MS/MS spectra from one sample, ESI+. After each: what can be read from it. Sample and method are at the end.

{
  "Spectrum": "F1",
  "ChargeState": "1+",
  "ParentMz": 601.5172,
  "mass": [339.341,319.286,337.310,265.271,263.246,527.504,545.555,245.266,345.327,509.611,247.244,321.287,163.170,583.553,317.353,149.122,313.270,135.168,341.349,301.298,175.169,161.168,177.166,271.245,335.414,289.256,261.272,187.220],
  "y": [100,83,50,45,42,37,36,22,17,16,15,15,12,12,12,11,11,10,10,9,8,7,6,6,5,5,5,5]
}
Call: Best ion formula, uncertain: C39H69O4+. tR 27.9 min.

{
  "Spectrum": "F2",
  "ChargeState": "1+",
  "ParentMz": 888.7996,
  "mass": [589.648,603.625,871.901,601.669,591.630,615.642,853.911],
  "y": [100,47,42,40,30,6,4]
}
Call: Best ion formula, uncertain: C56H106NO6+. tR 28.0 min.

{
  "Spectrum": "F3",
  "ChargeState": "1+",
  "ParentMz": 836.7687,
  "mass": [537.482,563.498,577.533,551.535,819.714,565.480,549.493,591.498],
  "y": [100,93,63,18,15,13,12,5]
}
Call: Composition C52H102NO6+; not identified further. tR 28.0 min.

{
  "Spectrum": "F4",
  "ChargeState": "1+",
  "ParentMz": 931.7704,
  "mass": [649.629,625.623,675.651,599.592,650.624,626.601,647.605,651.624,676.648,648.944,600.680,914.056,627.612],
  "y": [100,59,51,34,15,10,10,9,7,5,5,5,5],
  "label": ["C46H81O+","C42H82NaO+","","","","","","","","","","",""]
}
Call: Likely formula C59H104O6 ([M+Na]+, ion C59H104NaO6+). Likely class: Glycerolipids. This scan alone may not settle the call. tR 28.0 min.

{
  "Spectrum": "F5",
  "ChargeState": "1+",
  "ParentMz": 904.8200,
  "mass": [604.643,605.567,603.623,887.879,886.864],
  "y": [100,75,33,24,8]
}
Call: Best ion formula, uncertain: C57H108NO6+. The selected precursor is its M+2 isotope peak. tR 28.2 min.

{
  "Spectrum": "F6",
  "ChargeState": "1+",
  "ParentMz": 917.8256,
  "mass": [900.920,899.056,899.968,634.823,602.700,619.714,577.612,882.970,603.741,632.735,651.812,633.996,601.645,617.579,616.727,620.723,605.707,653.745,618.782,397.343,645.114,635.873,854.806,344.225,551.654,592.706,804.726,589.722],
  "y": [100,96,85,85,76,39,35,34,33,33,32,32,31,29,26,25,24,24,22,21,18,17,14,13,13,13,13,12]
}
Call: Best ion formula, uncertain: C57H109N2O6+. This scan alone may not settle the call. tR 28.2 min.

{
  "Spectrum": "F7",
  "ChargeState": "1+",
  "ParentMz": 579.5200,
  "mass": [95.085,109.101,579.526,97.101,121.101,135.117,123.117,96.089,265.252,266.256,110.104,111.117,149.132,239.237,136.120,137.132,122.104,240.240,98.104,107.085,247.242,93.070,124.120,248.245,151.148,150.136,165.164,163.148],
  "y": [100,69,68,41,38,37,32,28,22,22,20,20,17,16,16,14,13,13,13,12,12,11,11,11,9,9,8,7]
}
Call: Small ions: 165.164 C12H21+, 163.148 C12H19+, 151.148 C11H19+, 149.132 C11H17+, 137.132 C10H17+, 135.117 C10H15+, 123.117 C9H15+, 121.101 C9H13+, 111.117 C8H15+, 109.101 C8H13+, 107.085 C8H11+, 97.101 C7H13+, 95.085 C7H11+, 93.070 C7H9+. Formula: undetermined. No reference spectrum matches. tR 28.2 min.

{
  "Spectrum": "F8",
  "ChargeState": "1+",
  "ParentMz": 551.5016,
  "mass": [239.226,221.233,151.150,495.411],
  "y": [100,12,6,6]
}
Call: Composition C35H67O4+; not identified further. This scan alone may not settle the call. tR 28.3 min.

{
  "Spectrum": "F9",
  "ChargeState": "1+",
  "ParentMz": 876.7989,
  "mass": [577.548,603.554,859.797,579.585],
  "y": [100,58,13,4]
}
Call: Best ion formula, uncertain: C55H106NO6+. tR 28.3 min.

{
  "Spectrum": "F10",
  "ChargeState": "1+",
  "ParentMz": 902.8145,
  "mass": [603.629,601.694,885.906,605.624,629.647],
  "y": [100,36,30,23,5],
  "label": ["","","","C41H81O2+",""]
}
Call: Best ion formula, uncertain: C57H108NO6+. tR 28.3 min.

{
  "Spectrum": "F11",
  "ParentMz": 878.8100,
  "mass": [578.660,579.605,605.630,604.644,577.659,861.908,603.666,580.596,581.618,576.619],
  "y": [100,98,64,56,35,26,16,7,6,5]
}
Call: Best ion formula, uncertain: C55H106NO6+. The selected precursor is its M+2 isotope peak. tR 28.3 min.

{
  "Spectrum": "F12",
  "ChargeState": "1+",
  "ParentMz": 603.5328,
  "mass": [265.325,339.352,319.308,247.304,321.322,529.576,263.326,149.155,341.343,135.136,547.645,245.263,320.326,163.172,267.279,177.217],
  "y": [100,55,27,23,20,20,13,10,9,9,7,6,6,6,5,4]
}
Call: Best ion formula, uncertain: C39H71O4+. This scan alone may not settle the call. tR 28.3 min.

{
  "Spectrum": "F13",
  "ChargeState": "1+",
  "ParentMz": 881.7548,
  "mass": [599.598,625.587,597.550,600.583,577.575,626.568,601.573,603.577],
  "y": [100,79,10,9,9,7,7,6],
  "label": ["C38H79O4+","C41H78NaO2+","","","","","",""]
}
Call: Likely formula C55H102O6 ([M+Na]+, ion C55H102NaO6+). Likely class: Glycerolipids. This scan alone may not settle the call. tR 28.3 min.

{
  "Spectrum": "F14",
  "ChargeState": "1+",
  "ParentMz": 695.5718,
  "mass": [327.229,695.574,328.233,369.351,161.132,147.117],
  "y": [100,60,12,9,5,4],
  "label": ["C20H32NaO2+","C47H76NaO2+ (precursor)","","C27H45+","C12H17+","C11H15+"]
}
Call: Likely the lipid CE 20:4 (C47H76O2, [M+Na]+). tR 28.3 min.

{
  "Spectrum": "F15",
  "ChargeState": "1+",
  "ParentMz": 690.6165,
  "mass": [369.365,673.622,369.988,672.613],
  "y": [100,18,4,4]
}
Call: Best ion formula, uncertain: C47H80NO2+. This scan alone may not settle the call. Some main peaks are unassigned, so the spectrum may be mixed. tR 28.4 min.

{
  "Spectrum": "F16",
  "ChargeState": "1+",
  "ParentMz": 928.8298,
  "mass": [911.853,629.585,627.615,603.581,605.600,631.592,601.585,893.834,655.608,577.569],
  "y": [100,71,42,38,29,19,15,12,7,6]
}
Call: Best ion formula, uncertain: C59H110NO6+. tR 28.4 min.

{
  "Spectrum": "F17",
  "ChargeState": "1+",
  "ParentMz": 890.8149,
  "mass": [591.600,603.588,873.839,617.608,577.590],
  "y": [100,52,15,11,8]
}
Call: Composition C56H108NO6+; not identified further. This scan alone may not settle the call. tR 28.4 min.

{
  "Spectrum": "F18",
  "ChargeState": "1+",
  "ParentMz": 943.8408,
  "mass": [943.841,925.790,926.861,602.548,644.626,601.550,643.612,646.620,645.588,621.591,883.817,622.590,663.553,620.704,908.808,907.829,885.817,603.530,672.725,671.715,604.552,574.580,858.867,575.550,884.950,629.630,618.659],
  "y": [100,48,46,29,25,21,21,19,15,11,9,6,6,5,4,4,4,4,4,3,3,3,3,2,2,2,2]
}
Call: Best ion formula, uncertain: C59H111N2O6+. Another ion of the same compound would help confirm this. tR 28.4 min.

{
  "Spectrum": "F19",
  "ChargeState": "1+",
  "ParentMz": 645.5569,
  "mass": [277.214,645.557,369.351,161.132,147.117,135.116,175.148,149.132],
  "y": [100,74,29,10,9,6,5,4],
  "label": ["C16H30NaO2+","C43H74NaO2+ (precursor)","C27H45+","C12H17+","C11H15+","C10H15+","C13H19+","C11H17+"]
}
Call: A weak lead: CE 16:1, C43H74O2, [M+Na]+. tR 28.5 min.

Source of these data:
Organism: Homo sapiens
Acquired on: LTQ Velos ETD
Sample: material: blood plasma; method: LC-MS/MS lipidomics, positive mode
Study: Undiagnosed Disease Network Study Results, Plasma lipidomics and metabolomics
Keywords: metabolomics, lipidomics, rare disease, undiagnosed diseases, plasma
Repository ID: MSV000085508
